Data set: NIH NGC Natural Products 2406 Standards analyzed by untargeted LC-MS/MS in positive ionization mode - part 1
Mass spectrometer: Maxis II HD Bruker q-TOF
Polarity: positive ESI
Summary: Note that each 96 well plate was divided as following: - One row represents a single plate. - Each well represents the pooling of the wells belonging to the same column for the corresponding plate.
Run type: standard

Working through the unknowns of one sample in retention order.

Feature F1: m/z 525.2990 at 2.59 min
190.086: 61 [C11H12NO2+]
191.094: 142
192.100: 50
205.110: 93
220.097: 67 [C12H14NO3+]
232.133: 40 [C14H18NO2+]
246.148: 169 [C15H20NO2+]
272.165: 80 [C17H22NO2+]
274.180: 52 [C17H24NO2+]
288.196: 59 [C18H26NO2+]
493.269: 98 [C29H37N2O5+ (loss of CH4O)]
507.285: 170 [C30H39N2O5+ (loss of H2O)]
508.288: 59
525.296: 999 [C30H41N2O6+ precursor]
Assignment: Ion C30H41N2O6+, likely [M+H]+ of C30H40N2O6; structure open.

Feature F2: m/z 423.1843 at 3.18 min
107.050: 80 [C7H7O+]
107.082: 40
123.001: 57
139.040: 268 [C7H7O3+]
140.047: 50
141.018: 86 [C6H5O4+]
147.117: 41 [C11H15+]
165.017: 999 [C8H5O4+]
179.030: 82
183.028: 274 [C8H7O5+]
195.027: 80 [C9H7O5+]
255.068: 55 [C15H11O4+ (loss of C10H16O2)]
301.066: 396
302.075: 64
Assignment: Tentative composition C25H27O6+. This scan alone may not settle the call.

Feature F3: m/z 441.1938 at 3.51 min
107.048: 286 [C7H7O+]
139.041: 165
165.018: 999 [C8H5O4+]
183.029: 237 [C8H7O5+]
227.071: 184 [C14H11O3+]
255.064: 561 [C15H11O4+ (loss of C10H18O3)]
256.070: 146
283.061: 151 [C16H11O5+ (loss of C9H18O2)]
293.086: 133
301.073: 348 [C16H13O6+ (loss of C9H16O)]
305.135: 127
395.182: 216 [C24H27O5+ (loss of CH2O2)]
423.184: 205 [C25H27O6+ (loss of H2O)]
441.191: 404 [C25H29O7+ precursor]
Assignment: Ion C25H29O7+, likely [M+H]+ of C25H28O7; structure open. This scan alone may not settle the call.

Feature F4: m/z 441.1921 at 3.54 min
107.050: 363 [C7H7O+]
139.036: 115
165.019: 999 [C8H5O4+]
166.024: 151
179.035: 149 [C9H7O4+]
183.027: 181 [C8H7O5+]
184.031: 242
255.064: 371 [C15H11O4+ (loss of C10H18O3)]
293.080: 153 [C18H13O4+ (loss of C7H16O3)]
301.068: 473 [C16H13O6+ (loss of C9H16O)]
305.132: 105 [C24H17+ (loss of CH12O7)]
313.154: 110
419.080: 99
441.186: 214 [C25H29O7+ precursor]
Assignment: Ion C25H29O7+, likely [M+H]+ of C25H28O7; structure open.
Possible structures for C25H28O7 [M+H]+ (probability): tanariflavanone D, C=C(C)C(O)CCC(C)=CCc1c(O)cc2c(c1O)C(=O)CC(c1ccc(O)c(O)c1)O2: 21% | CC(C)=CCCC(C)(O)C1Cc2c(cc3c(c2O)C(=O)C(O)C(c2ccc(O)cc2)O3)O1: 5% | none of these: 74%

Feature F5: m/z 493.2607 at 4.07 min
95.085: 94 [C7H11+]
139.042: 66
141.019: 83 [C6H5O4+]
159.085: 49
165.018: 999 [C8H5O4+]
166.018: 76
179.033: 75 [C9H7O4+]
183.028: 191 [C8H7O5+]
195.029: 112 [C9H7O5+]
255.060: 40
299.061: 74
301.071: 742 [C16H13O6+ (loss of C14H24)]
302.072: 74
493.265: 51
Assignment: [M+H]+ of C30H36O6; a weak lead is 6-Farnesyl-3',4',5,7-tetrahydroxyflavanone, CC(C)=CCCC(C)=CCCC(C)=CCc1c(O)cc2c(c1O)C(=O)CC(c1ccc(O)c(O)c1)O2 or something close to it.
Possible structures for C30H36O6 [M+H]+ (probability): 6-Farnesyl-3',4',5,7-tetrahydroxyflavanone, CC(C)=CCCC(C)=CCCC(C)=CCc1c(O)cc2c(c1O)C(=O)CC(c1ccc(O)c(O)c1)O2: 27% | CC(C)=CCCC(C)=CCCC(C)=CCc1c(O)cc2c(c1O)C(=O)CC(c1cc(O)cc(O)c1)O2: 3% | none of these: 70%

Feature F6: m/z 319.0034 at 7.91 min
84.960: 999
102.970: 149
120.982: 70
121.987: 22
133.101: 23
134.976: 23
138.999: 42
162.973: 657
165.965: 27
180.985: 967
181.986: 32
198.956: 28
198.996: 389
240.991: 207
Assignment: Reads as inorganic or metal-containing ion.
